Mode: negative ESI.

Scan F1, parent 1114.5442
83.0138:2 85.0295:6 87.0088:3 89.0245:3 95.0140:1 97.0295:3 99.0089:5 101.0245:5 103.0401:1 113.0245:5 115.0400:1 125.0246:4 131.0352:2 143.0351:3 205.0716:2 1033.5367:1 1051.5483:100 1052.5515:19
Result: By mass alone: 99.0089 C4H3O3-, 85.0295 C4H5O2-. Energy setting: 27.5.

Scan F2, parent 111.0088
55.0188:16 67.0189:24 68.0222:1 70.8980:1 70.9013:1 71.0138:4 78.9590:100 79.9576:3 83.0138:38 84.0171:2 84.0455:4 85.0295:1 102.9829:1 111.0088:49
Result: Likely formula C5H4O3 ([M-H]-, ion C5H3O3-). Energy setting: 27.5.

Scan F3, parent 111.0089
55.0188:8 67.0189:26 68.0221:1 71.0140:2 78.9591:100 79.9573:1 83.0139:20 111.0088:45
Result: Likely formula C5H4O3 ([M-H]-, ion C5H3O3-). Some main peaks are unassigned, so the spectrum may be mixed. Energy setting: 27.5.

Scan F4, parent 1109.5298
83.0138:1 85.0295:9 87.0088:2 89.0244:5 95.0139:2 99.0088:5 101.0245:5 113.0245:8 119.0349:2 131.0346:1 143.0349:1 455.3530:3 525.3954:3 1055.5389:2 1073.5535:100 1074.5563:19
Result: Neutral losses: HCl to 1073.5535. By mass alone: 113.0245 C5H5O3-, 101.0245 C4H5O3-, 99.0088 C4H3O3-, 85.0295 C4H5O2-. Energy setting: 27.5.

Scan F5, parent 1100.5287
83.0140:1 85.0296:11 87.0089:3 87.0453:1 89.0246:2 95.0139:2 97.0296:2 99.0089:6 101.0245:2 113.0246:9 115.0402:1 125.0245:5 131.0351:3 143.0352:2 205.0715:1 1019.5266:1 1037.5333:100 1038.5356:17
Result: By mass alone: 113.0246 C5H5O3-, 99.0089 C4H3O3-, 85.0296 C4H5O2-. Energy setting: 27.5.

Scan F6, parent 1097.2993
151.0037:5 178.9989:2 193.0508:3 227.0352:2 243.0300:3 255.0295:4 271.0247:39 272.0282:3 299.0197:64 300.0271:27 301.0351:25 302.0385:1 462.0803:18[C21H18O12-•] 463.0869:3 609.1459:19 610.1484:2 771.1990:100[C33H39O21-] 772.2021:13
Result: Tentative composition C48H57O29-. Likely class: Flavonoids. Confidence 0.85. Energy setting: 27.5.

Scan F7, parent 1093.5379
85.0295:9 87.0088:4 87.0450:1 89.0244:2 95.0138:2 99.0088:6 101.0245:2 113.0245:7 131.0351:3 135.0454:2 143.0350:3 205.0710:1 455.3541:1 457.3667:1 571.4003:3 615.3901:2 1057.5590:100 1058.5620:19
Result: By mass alone: 113.0245 C5H5O3-, 99.0088 C4H3O3-, 85.0295 C4H5O2-. Energy setting: 27.5.

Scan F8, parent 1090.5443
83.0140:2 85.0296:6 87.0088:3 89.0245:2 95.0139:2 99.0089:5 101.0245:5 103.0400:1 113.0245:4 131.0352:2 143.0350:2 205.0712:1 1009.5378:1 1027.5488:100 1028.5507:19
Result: Tentative composition C52H84NO23-. Energy setting: 27.5.

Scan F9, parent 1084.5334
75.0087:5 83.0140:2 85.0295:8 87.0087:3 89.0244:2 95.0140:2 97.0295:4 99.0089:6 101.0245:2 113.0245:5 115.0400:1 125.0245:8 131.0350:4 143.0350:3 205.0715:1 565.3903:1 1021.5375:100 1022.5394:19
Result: By mass alone: 125.0245 C6H5O3-, 99.0089 C4H3O3-, 85.0295 C4H5O2-. Energy setting: 27.5.

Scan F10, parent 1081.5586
75.0088:4[C2H3O3-] 83.0140:2[C4H3O2-] 85.0296:8[C4H5O2-] 87.0088:4[C3H3O3-] 89.0244:3[C3H5O3-] 95.0137:2[C5H3O2-] 99.0089:7[C4H3O3-] 101.0246:6[C4H5O3-] 111.0089:2[C5H3O3-] 113.0245:6[C5H5O3-] 115.0400:1[C5H7O3-] 131.0351:3[C5H7O4-] 133.0300:1[C8H5O2-] 143.0349:3[C6H7O4-] 163.0614:1[C6H11O5-] 205.0715:2[C8H13O6-] 1063.5498:3[C55H83O20- (H2O lost)] 1081.5587:100[C55H85O21- precursor]
Result: Tentative composition C55H85O21-. Confidence 0.64. Energy setting: 27.5.

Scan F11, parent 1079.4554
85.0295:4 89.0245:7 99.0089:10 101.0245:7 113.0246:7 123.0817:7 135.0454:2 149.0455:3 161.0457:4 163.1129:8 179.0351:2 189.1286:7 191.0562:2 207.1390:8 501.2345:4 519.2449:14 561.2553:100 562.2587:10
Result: By mass alone: 163.1129 C11H15O-, 123.0817 C8H11O-, 113.0246 C5H5O3-, 101.0245 C4H5O3-, 99.0089 C4H3O3-, 89.0245 C3H5O3-. Energy setting: 27.5.

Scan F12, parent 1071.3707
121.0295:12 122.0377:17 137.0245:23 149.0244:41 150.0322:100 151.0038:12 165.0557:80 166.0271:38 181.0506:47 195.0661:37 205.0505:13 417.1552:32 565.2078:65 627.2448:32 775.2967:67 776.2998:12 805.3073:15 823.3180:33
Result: By mass alone: 149.0244 C8H5O3-, 137.0245 C7H5O3-, 121.0295 C7H5O2-. Commonly read as 137.0245 (hydroxybenzoate), though other structures fit. Energy setting: 27.5.

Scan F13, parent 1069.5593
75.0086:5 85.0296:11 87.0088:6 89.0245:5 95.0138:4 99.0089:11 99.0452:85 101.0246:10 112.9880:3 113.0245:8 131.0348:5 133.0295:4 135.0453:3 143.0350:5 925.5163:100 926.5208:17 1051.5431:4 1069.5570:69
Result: Likely formula C54H86O21 ([M-H]-, ion C54H85O21-). Energy setting: 27.5.

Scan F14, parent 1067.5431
75.0088:5[C2H3O3-] 83.0138:2[C4H3O2-] 85.0295:9[C4H5O2-] 87.0088:5[C3H3O3-] 89.0245:4[C3H5O3-] 95.0138:3[C5H3O2-] 97.0295:3[C5H5O2-] 99.0089:8[C4H3O3-] 101.0244:8[C4H5O3-] 103.0403:1[C4H7O3-] 113.0245:7[C5H5O3-] 125.0245:9[C6H5O3-] 131.0349:3[C5H7O4-] 135.0452:2[C8H7O2-] 143.0350:3[C6H7O4-] 205.0713:2 1049.5344:3[C54H81O20- (H2O lost)] 1067.5433:100[C54H83O21- precursor]
Result: Likely Soyasaponin bg, CC1=C(O)C(=O)CC(OC2CC(C)(C)CC3C4=CCC5C6(C)CCC(OC7OC(C(=O)O)C(O)C(O)C7OC7OC(CO)C(O)C(O)C7OC7OC(C)C(O)C(O)C7O)C(C)(CO)C6CCC5(C)C4(C)CCC23C)O1 or a close isomer (C54H84O21, [M-H]-). Likely class: Prenol lipids. Confidence 0.78. Energy setting: 27.5.
Structure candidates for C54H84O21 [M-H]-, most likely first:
  Soyasaponin bg, CC1=C(O)C(=O)CC(OC2CC(C)(C)CC3C4=CCC5C6(C)CCC(OC7OC(C(=O)O)C(O)C(O)C7OC7OC(CO)C(O)C(O)C7OC7OC(C)C(O)C(O)C7O)C(C)(CO)C6CCC5(C)C4(C)CCC23C)O1: 43%
  CC1=C(O)C(=O)CC(OC2CC(C)(C)CC3C4=CCC5C6(C)CCC(OC7OC(CO)C(O)C(O)C7OC7OC(CO)C(O)C(O)C7OC7OC(C)C(O)C(O)C7O)C(C)(C)C6CCC5(C)C4(C)CCC23C(=O)O)O1: 3%
  not listed: 54%

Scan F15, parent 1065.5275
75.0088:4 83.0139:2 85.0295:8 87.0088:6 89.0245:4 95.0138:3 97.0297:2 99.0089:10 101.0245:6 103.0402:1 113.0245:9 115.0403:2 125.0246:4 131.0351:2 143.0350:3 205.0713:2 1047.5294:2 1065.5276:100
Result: By mass alone: 131.0351 C5H7O4-, 125.0246 C6H5O3-, 115.0403 C5H7O3-, 113.0245 C5H5O3-, 103.0402 C4H7O3-, 101.0245 C4H5O3-, 99.0089 C4H3O3-, 97.0297 C5H5O2-, 95.0138 C5H3O2-, 89.0245 C3H5O3-, 87.0088 C3H3O3-, 85.0295 C4H5O2-, 83.0139 C4H3O2-, 75.0088 C2H3O3-. Commonly read as 113.0245 (hexuronic acid or hexose fragment), 89.0245 (lactate), though other structures fit. Energy setting: 27.5.

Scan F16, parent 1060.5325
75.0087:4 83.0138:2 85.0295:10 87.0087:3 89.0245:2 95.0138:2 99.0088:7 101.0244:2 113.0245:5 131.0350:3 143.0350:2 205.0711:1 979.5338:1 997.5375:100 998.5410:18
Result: By mass alone: 99.0088 C4H3O3-, 85.0295 C4H5O2-. Energy setting: 27.5.

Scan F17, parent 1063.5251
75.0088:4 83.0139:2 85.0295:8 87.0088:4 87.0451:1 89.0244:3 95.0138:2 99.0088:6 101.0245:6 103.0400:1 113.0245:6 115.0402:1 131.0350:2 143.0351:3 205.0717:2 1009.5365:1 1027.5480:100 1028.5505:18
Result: By mass alone: 113.0245 C5H5O3-, 101.0245 C4H5O3-, 99.0088 C4H3O3-, 85.0295 C4H5O2-. Energy setting: 27.5.

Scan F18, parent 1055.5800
73.0295:3[C3H5O2-] 75.0088:5[C2H3O3-] 83.0138:3[C4H3O2-] 85.0295:10[C4H5O2-] 87.0088:5[C3H3O3-] 87.0451:1[C4H7O2-] 89.0245:4[C3H5O3-] 95.0138:2[C5H3O2-] 99.0088:6[C4H3O3-] 101.0244:6[C4H5O3-] 113.0245:7[C5H5O3-] 115.0401:1[C5H7O3-] 131.0351:3[C5H7O4-] 143.0351:4[C6H7O4-] 163.0611:1[C6H11O5-] 205.0713:2 1037.5742:2[C54H85O19- (H2O lost)] 1055.5795:100[C54H87O20- precursor]
Result: Tentative composition C54H87O20-. Confidence 0.83. Energy setting: 27.5.

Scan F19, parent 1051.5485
73.0295:3[C3H5O2-] 75.0088:5[C2H3O3-] 83.0139:8[C4H3O2-] 85.0295:9[C4H5O2-] 87.0088:5[C3H3O3-] 89.0244:3[C3H5O3-] 95.0138:2[C5H3O2-] 97.0295:2[C5H5O2-] 99.0088:7[C4H3O3-] 101.0244:5[C4H5O3-] 103.0399:2[C4H7O3-] 113.0245:5[C5H5O3-] 125.0245:26[C6H5O3-] 131.0351:3[C5H7O4-] 143.0350:3[C6H7O4-] 205.0717:2[C8H13O6-] 1033.5370:2 1051.5479:100[C54H83O20- precursor]
Result: Likely formula C54H84O20 ([M-H]-, ion C54H83O20-). Confidence 0.72. Energy setting: 27.5.

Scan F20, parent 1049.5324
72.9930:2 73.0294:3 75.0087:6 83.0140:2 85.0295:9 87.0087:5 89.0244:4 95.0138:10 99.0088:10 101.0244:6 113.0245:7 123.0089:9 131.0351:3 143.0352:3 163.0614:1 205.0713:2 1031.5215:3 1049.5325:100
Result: By mass alone: 163.0614 C6H11O5-, 143.0352 C6H7O4-, 131.0351 C5H7O4-, 113.0245 C5H5O3-, 101.0244 C4H5O3-, 99.0088 C4H3O3-, 95.0138 C5H3O2-, 89.0244 C3H5O3-, 87.0087 C3H3O3-, 85.0295 C4H5O2-, 83.0140 C4H3O2-, 75.0087 C2H3O3-, 73.0294 C3H5O2-, 72.9930 C2HO3-. Commonly read as 113.0245 (hexuronic acid or hexose fragment), 89.0244 (lactate), though other structures fit. Energy setting: 27.5.

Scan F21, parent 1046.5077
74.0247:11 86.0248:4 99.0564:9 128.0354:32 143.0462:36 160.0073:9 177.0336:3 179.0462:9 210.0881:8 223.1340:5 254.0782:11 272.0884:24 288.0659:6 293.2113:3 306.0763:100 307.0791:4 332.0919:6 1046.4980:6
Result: By mass alone: 143.0462 C5H7N2O3-, 128.0354 C5H6NO3-, 99.0564 C4H7N2O-, 74.0247 C2H4NO2-. Energy setting: 27.5.

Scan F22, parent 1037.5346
73.0295:2[C3H5O2-] 75.0088:8[C2H3O3-] 83.0139:3[C4H3O2-] 85.0296:18[C4H5O2-] 89.0245:6[C3H5O3-] 95.0142:3[C5H3O2-] 97.0295:6[C5H5O2-] 99.0089:8[C4H3O3-] 101.0245:5[C4H5O3-] 113.0245:12[C5H5O3-] 119.0350:2[C4H7O4-] 125.0246:9[C6H5O3-] 293.2128:4[C18H29O3-] 327.2165:6 397.1359:3[C15H25O12-] 635.4290:2 1019.5247:2[C53H79O19- (H2O lost)] 1037.5337:100[C53H81O20- precursor]
Result: Tentatively 3-Rha(1-2)Ara(1-2)GluA-22-DDMP Soyasaponenol B (NMR), CC1=C(O)C(=O)CC(OC2CC(C)(C)CC3C4=CCC5C6(C)CCC(OC7OC(C(=O)O)C(O)C(O)C7OC7OCC(O)C(O)C7OC7OC(C)C(O)C(O)C7O)C(C)(CO)C6CCC5(C)C4(C)CCC23C)O1 or a related isomer (C53H82O20, [M-H]-). Confidence 0.64. Energy setting: 27.5.
Structure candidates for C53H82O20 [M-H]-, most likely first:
  3-Rha(1-2)Ara(1-2)GluA-22-DDMP Soyasaponenol B (NMR), CC1=C(O)C(=O)CC(OC2CC(C)(C)CC3C4=CCC5C6(C)CCC(OC7OC(C(=O)O)C(O)C(O)C7OC7OCC(O)C(O)C7OC7OC(C)C(O)C(O)C7O)C(C)(CO)C6CCC5(C)C4(C)CCC23C)O1: 15%
  Cc1c(CCC(C)COC2OC(CO)C(O)C(O)C2O)ccc2c1C1(C)CCC3C(CC=C4CC(OC5OC(CO)C(O)C(OC6OC(C)C(O)C(O)C6O)C5OC5OC(C)C(O)C(O)C5O)CCC43C)C1C2: 6%
  not listed: 79%

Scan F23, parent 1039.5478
73.0295:9[C3H5O2-] 75.0087:6[C2H3O3-] 83.0139:3[C4H3O2-] 85.0295:13[C4H5O2-] 87.0088:6[C3H3O3-] 89.0243:2[C3H5O3-] 95.0139:3[C5H3O2-] 96.9601:17 99.0088:11[C4H3O3-] 99.0452:2[C5H7O2-] 101.0243:3[C4H5O3-] 113.0245:7[C5H5O3-] 131.0351:4[C5H7O4-] 143.0351:2[C6H7O4-] 465.3741:2[C32H49O2-] 921.5197:3 1021.5370:2 1039.5482:100[C53H83O20- precursor]
Result: Tentative composition C53H83O20-. Confidence 0.59. Energy setting: 27.5.

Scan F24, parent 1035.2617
87.0088:14[C3H3O3-] 109.0295:17[C6H5O2-] 112.9882:11[C4HO4-] 134.0374:93[C8H6O2-•] 135.0456:16[C8H7O2-] 136.0166:21[C7H4O3-•] 137.0243:10[C7H5O3-] 149.0091:39[C4H5O6-] 178.0270:14[C9H6O4-•] 231.1025:22[C14H15O3-] 271.0249:22 275.0927:27[C15H15O5-] 293.1031:100[C15H17O6-] 300.0274:43[C15H8O7-•] 301.0349:18 425.1088:55 609.1459:72 610.1478:10
Result: Tentative composition C46H51O27-. Confidence 0.54. Energy setting: 27.5.

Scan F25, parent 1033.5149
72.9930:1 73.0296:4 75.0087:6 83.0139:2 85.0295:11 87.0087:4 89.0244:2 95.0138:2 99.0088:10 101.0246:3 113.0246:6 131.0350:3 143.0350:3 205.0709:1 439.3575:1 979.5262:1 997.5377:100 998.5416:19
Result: By mass alone: 113.0246 C5H5O3-, 99.0088 C4H3O3-, 85.0295 C4H5O2-, 75.0087 C2H3O3-. Energy setting: 27.5.

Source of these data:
Species named by the depositors: Pterocarpus macrocarpus
Acquired on: Q Exactive
Title: Reference metabolome of Pterocarpus macrocarpus, several tissues, redundant spectra removed
